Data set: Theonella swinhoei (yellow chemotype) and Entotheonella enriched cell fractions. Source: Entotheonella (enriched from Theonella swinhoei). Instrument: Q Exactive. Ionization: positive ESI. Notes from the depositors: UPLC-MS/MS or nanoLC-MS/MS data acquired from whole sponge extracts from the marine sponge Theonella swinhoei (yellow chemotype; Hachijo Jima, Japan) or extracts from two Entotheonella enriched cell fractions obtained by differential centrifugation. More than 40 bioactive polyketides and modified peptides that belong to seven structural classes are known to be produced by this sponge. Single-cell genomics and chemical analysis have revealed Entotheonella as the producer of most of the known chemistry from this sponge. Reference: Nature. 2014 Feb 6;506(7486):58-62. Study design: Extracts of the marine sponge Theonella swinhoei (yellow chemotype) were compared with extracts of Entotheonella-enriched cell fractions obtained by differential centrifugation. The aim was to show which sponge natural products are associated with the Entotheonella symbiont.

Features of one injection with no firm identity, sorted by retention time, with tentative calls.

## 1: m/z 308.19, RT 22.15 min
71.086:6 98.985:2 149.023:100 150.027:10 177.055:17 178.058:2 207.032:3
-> Fragments with one fitting formula: 71.086 C5H11+.

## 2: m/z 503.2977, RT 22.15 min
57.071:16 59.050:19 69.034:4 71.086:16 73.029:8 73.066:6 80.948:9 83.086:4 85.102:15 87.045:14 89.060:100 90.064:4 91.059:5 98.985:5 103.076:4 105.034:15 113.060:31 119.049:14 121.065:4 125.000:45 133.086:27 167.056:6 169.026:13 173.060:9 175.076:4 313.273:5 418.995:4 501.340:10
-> Fragments with one fitting formula: 113.060 C6H9O2+, 89.060 C4H9O2+, 85.102 C6H13+, 71.086 C5H11+, 59.050 C3H7O+. Often a marker: 89.060 (polyethylene glycol unit); isomers are possible.

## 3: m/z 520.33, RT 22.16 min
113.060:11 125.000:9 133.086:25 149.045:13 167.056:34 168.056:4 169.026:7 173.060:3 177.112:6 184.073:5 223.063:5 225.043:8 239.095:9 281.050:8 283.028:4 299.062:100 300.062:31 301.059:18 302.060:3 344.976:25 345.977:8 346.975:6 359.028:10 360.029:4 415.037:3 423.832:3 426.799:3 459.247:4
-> Reads as siloxane background ion.

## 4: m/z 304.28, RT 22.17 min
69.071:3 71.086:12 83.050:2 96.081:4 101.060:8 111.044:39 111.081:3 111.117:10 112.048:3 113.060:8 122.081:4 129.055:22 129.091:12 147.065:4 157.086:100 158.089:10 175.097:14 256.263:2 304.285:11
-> Fragments with one fitting formula: 101.060 C5H9O2+, 71.086 C5H11+.

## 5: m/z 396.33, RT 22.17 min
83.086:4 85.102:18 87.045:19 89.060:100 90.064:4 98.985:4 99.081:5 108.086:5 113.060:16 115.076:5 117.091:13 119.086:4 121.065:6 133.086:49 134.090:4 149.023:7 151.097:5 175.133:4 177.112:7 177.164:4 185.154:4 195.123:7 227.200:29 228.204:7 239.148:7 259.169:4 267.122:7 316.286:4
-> Fragments with one fitting formula: 117.091 C6H13O2+, 113.060 C6H9O2+, 89.060 C4H9O2+, 87.045 C4H7O2+, 85.102 C6H13+. Often a marker: 89.060 (polyethylene glycol unit); isomers are possible.

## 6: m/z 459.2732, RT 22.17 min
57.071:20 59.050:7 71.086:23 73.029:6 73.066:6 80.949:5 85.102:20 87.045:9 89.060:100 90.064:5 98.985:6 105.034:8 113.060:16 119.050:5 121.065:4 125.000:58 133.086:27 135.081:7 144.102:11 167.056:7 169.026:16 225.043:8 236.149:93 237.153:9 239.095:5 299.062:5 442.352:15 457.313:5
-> Fragments with one fitting formula: 113.060 C6H9O2+, 89.060 C4H9O2+, 87.045 C4H7O2+, 85.102 C6H13+, 71.086 C5H11+. Often a marker: 89.060 (polyethylene glycol unit); isomers are possible.

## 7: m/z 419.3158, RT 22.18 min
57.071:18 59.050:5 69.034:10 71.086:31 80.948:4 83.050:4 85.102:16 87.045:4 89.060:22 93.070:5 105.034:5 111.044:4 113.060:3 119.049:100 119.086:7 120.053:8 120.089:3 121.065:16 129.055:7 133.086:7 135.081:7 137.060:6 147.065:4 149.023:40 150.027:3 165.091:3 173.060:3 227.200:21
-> Fragments with one fitting formula: 121.065 C8H9O+, 89.060 C4H9O2+, 85.102 C6H13+, 71.086 C5H11+, 69.034 C4H5O+. Often a marker: 89.060 (polyethylene glycol unit); isomers are possible.

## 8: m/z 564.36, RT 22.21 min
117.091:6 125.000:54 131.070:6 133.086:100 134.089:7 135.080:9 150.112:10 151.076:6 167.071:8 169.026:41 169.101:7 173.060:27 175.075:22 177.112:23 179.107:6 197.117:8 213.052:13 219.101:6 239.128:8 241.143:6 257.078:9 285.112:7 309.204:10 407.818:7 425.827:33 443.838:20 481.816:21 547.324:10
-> Fragments with one fitting formula: 169.101 C13H13+, 117.091 C6H13O2+.

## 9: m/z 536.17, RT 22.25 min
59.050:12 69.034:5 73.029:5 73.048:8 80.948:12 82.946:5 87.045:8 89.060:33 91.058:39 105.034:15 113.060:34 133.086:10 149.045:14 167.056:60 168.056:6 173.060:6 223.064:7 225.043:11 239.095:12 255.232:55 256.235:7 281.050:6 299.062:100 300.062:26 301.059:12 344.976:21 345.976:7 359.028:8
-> Reads as siloxane background ion.

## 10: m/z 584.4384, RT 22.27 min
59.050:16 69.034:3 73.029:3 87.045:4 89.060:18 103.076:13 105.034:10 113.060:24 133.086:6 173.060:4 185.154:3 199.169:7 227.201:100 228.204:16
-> Fragments with one fitting formula: 113.060 C6H9O2+, 103.076 C5H11O2+, 89.060 C4H9O2+, 59.050 C3H7O+. Often a marker: 89.060 (polyethylene glycol unit); isomers are possible.

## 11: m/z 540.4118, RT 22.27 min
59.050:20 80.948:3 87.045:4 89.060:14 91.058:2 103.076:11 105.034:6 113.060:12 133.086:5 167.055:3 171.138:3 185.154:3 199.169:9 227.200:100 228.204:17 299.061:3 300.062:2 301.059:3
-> Fragments with one fitting formula: 113.060 C6H9O2+, 103.076 C5H11O2+, 89.060 C4H9O2+, 59.050 C3H7O+.

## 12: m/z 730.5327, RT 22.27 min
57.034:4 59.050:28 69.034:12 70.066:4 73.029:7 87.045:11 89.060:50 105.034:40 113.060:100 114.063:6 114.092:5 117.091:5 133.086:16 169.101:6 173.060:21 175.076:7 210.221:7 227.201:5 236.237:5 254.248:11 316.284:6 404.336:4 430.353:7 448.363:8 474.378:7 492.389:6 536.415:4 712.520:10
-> Fragments with one fitting formula: 113.060 C6H9O2+, 89.060 C4H9O2+, 87.045 C4H7O2+, 69.034 C4H5O+, 59.050 C3H7O+. Often a marker: 89.060 (polyethylene glycol unit); isomers are possible.

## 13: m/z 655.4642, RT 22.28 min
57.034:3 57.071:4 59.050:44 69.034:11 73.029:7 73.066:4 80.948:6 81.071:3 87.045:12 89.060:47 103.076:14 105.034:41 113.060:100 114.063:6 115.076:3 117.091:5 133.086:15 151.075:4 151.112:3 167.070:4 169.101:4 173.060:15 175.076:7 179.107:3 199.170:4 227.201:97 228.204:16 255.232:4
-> Fragments with one fitting formula: 113.060 C6H9O2+, 103.076 C5H11O2+, 89.060 C4H9O2+, 87.045 C4H7O2+, 59.050 C3H7O+. Often a marker: 89.060 (polyethylene glycol unit); isomers are possible.

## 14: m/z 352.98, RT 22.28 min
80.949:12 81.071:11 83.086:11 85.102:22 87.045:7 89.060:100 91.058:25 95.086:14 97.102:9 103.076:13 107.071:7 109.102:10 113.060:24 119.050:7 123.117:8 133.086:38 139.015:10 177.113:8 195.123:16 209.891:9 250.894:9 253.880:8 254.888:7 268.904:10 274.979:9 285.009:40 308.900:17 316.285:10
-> Fragments with one fitting formula: 113.060 C6H9O2+, 103.076 C5H11O2+, 95.086 C7H11+, 89.060 C4H9O2+, 85.102 C6H13+. Often a marker: 89.060 (polyethylene glycol unit); isomers are possible.

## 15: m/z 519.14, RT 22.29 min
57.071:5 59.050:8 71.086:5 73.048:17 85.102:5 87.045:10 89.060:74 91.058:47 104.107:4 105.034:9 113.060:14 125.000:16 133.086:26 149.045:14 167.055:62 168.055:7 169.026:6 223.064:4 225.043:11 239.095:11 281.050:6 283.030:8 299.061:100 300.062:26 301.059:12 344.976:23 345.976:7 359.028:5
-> Reads as siloxane background ion.

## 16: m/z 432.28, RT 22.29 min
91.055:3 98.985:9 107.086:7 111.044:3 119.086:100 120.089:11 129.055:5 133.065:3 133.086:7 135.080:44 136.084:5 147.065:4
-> Fragments with one fitting formula: 129.055 C6H9O3+, 119.086 C9H11+, 107.086 C8H11+.

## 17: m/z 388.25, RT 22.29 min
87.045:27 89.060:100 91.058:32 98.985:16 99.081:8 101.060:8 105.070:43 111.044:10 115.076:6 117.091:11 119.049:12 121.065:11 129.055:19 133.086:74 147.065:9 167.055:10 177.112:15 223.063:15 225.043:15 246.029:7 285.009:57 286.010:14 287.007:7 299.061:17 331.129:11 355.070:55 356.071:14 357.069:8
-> Reads as magnesium adduct ion (MgC14H37N4O5Na+). This scan alone may not settle the call.

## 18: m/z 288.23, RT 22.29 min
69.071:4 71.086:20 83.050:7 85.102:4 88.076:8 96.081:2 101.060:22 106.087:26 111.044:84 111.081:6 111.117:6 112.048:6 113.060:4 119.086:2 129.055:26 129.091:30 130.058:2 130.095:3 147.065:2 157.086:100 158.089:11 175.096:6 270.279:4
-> Fragments with one fitting formula: 129.091 C7H13O2+, 129.055 C6H9O3+, 106.087 C4H12NO2+, 101.060 C5H9O2+, 71.086 C5H11+.

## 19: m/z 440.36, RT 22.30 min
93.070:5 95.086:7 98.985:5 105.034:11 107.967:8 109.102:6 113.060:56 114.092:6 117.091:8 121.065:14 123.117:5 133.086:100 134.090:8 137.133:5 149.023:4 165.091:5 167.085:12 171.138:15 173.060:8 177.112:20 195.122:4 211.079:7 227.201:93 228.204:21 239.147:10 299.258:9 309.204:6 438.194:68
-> Fragments with one fitting formula: 121.065 C8H9O+, 117.091 C6H13O2+, 113.060 C6H9O2+, 109.102 C8H13+, 95.086 C7H11+.
